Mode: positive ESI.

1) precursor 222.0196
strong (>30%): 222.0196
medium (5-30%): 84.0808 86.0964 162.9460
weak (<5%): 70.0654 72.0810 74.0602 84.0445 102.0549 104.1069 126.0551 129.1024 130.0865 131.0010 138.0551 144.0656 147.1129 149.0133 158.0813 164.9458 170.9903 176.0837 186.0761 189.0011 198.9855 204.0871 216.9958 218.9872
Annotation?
Tentative composition C5H13KNO4S+. Estimated probability 0.60. Retention 19 s.
Peaks:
  70.0654 C4H8N+
  72.0810 C4H10N+
  74.0602 C3H8NO+
  84.0445 C4H6NO+
  84.0808 C5H10N+
  86.0964 C5H12N+
  102.0549 C4H8NO2+
  162.9460 C2H4KO4S+
  222.0196 C5H13KNO4S+ (precursor)
Ranked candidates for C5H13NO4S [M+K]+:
  choline sulfate, C[N+](C)(C)CCOS(=O)(=O)[O-], p=0.47
  not listed, p=0.53

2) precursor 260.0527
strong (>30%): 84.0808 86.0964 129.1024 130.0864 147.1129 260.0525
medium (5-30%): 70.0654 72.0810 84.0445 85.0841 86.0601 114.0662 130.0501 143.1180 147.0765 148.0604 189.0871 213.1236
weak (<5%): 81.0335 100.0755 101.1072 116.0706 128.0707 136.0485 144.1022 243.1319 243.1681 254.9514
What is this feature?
Small ions: 130.0501 C5H8NO3+, 86.0601 C4H8NO+, 72.0810 C4H10N+, 70.0654 C4H8N+. Retention 20 s.

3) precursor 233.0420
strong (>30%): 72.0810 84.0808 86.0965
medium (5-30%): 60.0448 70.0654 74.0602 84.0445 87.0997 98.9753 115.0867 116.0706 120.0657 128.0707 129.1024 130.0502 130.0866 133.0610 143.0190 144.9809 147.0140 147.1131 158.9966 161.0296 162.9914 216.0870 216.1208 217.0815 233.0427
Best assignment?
Small ions: 116.0706 C5H10NO2+, 84.0808 C5H10N+, 74.0602 C3H8NO+, 72.0810 C4H10N+, 70.0654 C4H8N+, 60.0448 C2H6NO+. Commonly read as 84.0808 (lysine or pipecolate immonium), though other structures fit. Retention 20 s.

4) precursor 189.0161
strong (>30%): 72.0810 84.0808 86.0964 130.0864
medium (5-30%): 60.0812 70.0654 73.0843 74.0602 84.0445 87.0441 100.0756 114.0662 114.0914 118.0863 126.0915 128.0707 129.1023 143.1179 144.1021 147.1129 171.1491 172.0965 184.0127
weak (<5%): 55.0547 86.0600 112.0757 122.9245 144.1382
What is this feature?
Unknown. Retention 20 s.

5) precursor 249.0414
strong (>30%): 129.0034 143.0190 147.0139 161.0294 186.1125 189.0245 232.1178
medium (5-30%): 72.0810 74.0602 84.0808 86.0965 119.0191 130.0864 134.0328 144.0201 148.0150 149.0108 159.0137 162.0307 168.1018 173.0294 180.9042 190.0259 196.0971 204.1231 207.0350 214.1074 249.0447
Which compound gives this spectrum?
No annotation. Retention 20 s.

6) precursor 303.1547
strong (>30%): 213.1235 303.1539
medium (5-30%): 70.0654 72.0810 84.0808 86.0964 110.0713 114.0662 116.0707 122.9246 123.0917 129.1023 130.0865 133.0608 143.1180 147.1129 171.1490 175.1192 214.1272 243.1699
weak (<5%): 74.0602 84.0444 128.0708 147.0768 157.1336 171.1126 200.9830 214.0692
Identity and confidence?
Mass differences fit C6H12O6 to 123.0917. Tentative formulas, best first: C13H23N2O6+ (score 0.52, explains 92%). Top candidate: [M+H]+ of C13H22N2O6. Assuming C13H23N2O6+: assigned ions: 214.0692 C9H12NO5+, 213.1235 C10H17N2O3+, 171.1490 C9H19N2O+, 171.1126 C8H15N2O2+, 157.1336 C8H17N2O+, 147.1129 C6H15N2O2+, 147.0768 C5H11N2O3+, 143.1180 C7H15N2O+, 133.0608 C4H9N2O3+, 130.0865 C6H12NO2+, 129.1023 C6H13N2O+, 128.0708 C6H10NO2+, 123.0917 C7H11N2+, 116.0707 C5H10NO2+, 86.0964 C5H12N+, 84.0808 C5H10N+, 84.0444 C4H6NO+, 74.0602 C3H8NO+, 72.0810 C4H10N+, 70.0654 C4H8N+. Retention 20 s.

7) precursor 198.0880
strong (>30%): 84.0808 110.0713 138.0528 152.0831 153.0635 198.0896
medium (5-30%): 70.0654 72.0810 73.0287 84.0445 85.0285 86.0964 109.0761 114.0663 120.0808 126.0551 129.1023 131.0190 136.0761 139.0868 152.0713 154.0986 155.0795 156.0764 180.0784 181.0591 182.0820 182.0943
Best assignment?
Likely N-Acetylhistidine, CC(=O)NC(Cc1cnc[nH]1)C(=O)O or a close isomer (C8H11N3O3, [M+H]+). Estimated probability 0.73. Retention 21 s.
Peaks:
  70.0654 C4H8N+
  72.0810 C4H10N+
  73.0287 C3H5O2+
  84.0445 C4H6NO+
  84.0808 C5H10N+
  85.0285 C4H5O2+
  86.0964 C5H12N+
  109.0761 C6H9N2+
  110.0713 C5H8N3+
  114.0663 C4H8N3O+
  126.0551 C6H8NO2+
  139.0868 C7H11N2O+
  152.0831 C7H10N3O+
  154.0986 C7H12N3O+
  156.0764 C6H10N3O2+
  180.0784 C8H10N3O2+
  181.0591 C8H9N2O3+
  198.0896 C8H12N3O3+ (precursor)
Ranked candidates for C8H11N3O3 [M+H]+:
  N-Acetylhistidine, CC(=O)NC(Cc1cnc[nH]1)C(=O)O, p=0.45
  not listed, p=0.55

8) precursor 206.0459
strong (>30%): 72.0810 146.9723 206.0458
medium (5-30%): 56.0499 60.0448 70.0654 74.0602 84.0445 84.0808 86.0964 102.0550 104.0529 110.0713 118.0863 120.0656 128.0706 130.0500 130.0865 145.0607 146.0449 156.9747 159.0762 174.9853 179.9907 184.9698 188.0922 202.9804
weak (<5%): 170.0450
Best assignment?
Tentatively choline sulfate, C[N+](C)(C)CCOS(=O)(=O)[O-] (C5H13NO4S, [M+Na]+). Estimated probability 0.58. Retention 21 s.
Peaks:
  56.0499 C3H6N+
  60.0448 C2H6NO+
  70.0654 C4H8N+
  72.0810 C4H10N+
  74.0602 C3H8NO+
  84.0445 C4H6NO+
  84.0808 C5H10N+
  86.0964 C5H12N+
  102.0550 C4H8NO2+
  104.0529 C4H10NS+
  118.0863 C5H12NO2+
  120.0656 C4H10NO3+
  130.0500 C5H8NO3+
  146.9723 C2H4NaO4S+
  206.0458 C5H13NNaO4S+ (precursor)
Ranked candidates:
  choline sulfate, C[N+](C)(C)CCOS(=O)(=O)[O-] as [M+Na]+, p=0.58
  (2-hydroxy-2-sulfoethyl)-trimethylazanium, C[N+](C)(C)CC(O)S(=O)(=O)O as [M+Na]+, p=0.04
  not listed, p=0.38

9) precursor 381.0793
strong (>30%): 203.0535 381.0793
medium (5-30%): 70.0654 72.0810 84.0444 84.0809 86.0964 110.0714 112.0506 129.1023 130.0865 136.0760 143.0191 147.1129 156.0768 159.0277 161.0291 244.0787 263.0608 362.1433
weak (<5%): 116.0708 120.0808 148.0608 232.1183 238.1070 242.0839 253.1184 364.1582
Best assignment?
Small ions: 86.0964 C5H12N+, 84.0809 C5H10N+, 72.0810 C4H10N+, 70.0654 C4H8N+. Commonly read as 84.0809 (lysine or pipecolate immonium), though other structures fit. Tentative formulas, best first: C13H21N2O7S2+ (score 0.08, explains 96%). Retention 21 s.

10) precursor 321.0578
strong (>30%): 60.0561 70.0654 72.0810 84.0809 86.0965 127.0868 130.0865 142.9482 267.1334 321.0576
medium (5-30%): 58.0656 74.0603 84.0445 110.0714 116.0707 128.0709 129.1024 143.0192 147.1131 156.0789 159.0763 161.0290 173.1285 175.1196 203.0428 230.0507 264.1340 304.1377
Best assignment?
Small ions: 116.0707 C5H10NO2+, 86.0965 C5H12N+, 84.0809 C5H10N+, 74.0603 C3H8NO+, 72.0810 C4H10N+, 70.0654 C4H8N+, 58.0656 C3H8N+. Commonly read as 86.0965 (leucine or isoleucine immonium), 84.0809 (lysine or pipecolate immonium), 70.0654 (proline immonium), though other structures fit. Retention 22 s.

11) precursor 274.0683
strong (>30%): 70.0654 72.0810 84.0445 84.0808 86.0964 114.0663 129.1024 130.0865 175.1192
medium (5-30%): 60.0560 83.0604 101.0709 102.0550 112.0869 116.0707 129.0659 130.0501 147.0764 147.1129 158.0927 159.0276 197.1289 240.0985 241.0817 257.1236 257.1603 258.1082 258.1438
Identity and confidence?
Small ions: 130.0501 C5H8NO3+, 116.0707 C5H10NO2+, 102.0550 C4H8NO2+, 101.0709 C4H9N2O+, 86.0964 C5H12N+, 84.0808 C5H10N+, 72.0810 C4H10N+, 70.0654 C4H8N+. Commonly read as 86.0964 (leucine or isoleucine immonium), 84.0808 (lysine or pipecolate immonium), 70.0654 (proline immonium), though other structures fit. Retention 22 s.

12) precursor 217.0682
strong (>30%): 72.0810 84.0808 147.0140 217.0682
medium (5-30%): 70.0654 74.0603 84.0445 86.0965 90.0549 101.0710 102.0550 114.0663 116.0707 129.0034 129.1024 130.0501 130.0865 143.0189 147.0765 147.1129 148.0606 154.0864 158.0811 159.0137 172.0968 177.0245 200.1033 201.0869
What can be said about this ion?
Small ions: 101.0710 C4H9N2O+, 74.0603 C3H8NO+, 70.0654 C4H8N+. Commonly read as 70.0654 (proline immonium), though other structures fit. Retention 22 s.

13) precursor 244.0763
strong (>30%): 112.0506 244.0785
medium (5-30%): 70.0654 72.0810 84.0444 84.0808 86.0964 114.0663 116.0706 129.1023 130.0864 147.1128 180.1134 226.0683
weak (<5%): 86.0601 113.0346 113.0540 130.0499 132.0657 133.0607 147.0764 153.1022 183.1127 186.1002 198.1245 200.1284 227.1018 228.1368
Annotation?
Ion C8H15NNaO6+, likely [M+Na]+ of C8H15NO6; structure open. Class: Organooxygen compounds. Estimated probability 0.85. Retention 23 s.
Peaks:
  70.0654 C4H8N+
  72.0810 C4H10N+
  84.0444 C4H6NO+
  84.0808 C5H10N+
  86.0964 C5H12N+
  116.0706 C5H10NO2+
  130.0864 C6H12NO2+
  132.0657 C5H10NO3+
  226.0683 C8H13NNaO5+
  244.0785 C8H15NNaO6+ (precursor)
Ranked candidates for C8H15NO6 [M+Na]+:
  N-acetylglucosamine, CC(=O)NC1C(O)OC(CO)C(O)C1O, p=0.25
  CN(C=O)C1C(O)OC(CO)C(O)C1O, p=0.14
  N-Acetyl-D-Mannosamine, CC(=O)NC(C=O)C(O)C(O)C(O)CO, p=0.09
  not listed, p=0.52

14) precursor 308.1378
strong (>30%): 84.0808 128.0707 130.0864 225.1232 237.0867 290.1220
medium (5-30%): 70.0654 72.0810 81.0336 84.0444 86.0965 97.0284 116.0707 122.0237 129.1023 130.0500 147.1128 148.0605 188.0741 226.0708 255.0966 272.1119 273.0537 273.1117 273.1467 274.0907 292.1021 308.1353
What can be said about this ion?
Small ions: 116.0707 C5H10NO2+, 86.0965 C5H12N+, 84.0808 C5H10N+, 72.0810 C4H10N+, 70.0654 C4H8N+. Commonly read as 86.0965 (leucine or isoleucine immonium), 84.0808 (lysine or pipecolate immonium), 70.0654 (proline immonium), though other structures fit. Retention 23 s.

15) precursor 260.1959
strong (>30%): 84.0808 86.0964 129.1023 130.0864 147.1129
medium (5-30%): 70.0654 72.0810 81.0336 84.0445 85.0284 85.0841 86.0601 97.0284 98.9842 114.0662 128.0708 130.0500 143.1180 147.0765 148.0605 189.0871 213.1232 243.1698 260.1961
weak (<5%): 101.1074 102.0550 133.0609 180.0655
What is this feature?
Ion C12H26N3O3+, likely [M+H]+ of C12H25N3O3; structure open. Class: Carboxylic acids and derivatives. Estimated probability 0.90. Retention 23 s.
Peaks:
  70.0654 C4H8N+
  72.0810 C4H10N+
  81.0336 C5H5O+
  84.0445 C4H6NO+
  84.0808 C5H10N+
  85.0284 C4H5O2+
  86.0601 C4H8NO+
  86.0964 C5H12N+
  97.0284 C5H5O2+
  101.1074 C5H13N2+
  102.0550 C4H8NO2+
  114.0662 C4H8N3O+
  128.0708 C6H10NO2+
  129.1023 C6H13N2O+
  130.0500 C5H8NO3+
  130.0864 C6H12NO2+
  133.0609 C4H9N2O3+
  143.1180 C7H15N2O+
  147.0765 C5H11N2O3+
  147.1129 C6H15N2O2+
  243.1698 C12H23N2O3+
  260.1961 C12H26N3O3+ (precursor)
Ranked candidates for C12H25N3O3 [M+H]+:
  isoleucyl-lysine, CCC(C)C(N)C(=O)NC(CCCCN)C(=O)O, p=0.20
  leucyllysine, CC(C)CC(N)C(=O)NC(CCCCN)C(=O)O, p=0.12
  not listed, p=0.68

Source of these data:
Sample origin: Mus musculus
Mass spectrometer: Q-Exactive
Preparation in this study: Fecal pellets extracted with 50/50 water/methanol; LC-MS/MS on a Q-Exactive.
Sample: genotype: LDLR knockout; material: feces; cage: 11; latitude and longitude as deposited: 32.84 N, 117.26 W; extract: 50/50 water/methanol; setting: On counter; treatment: room air control; medium: high-fat diet; time: collection 1; dose: 4 weeks
Project: Mouse Fecal Metabolites
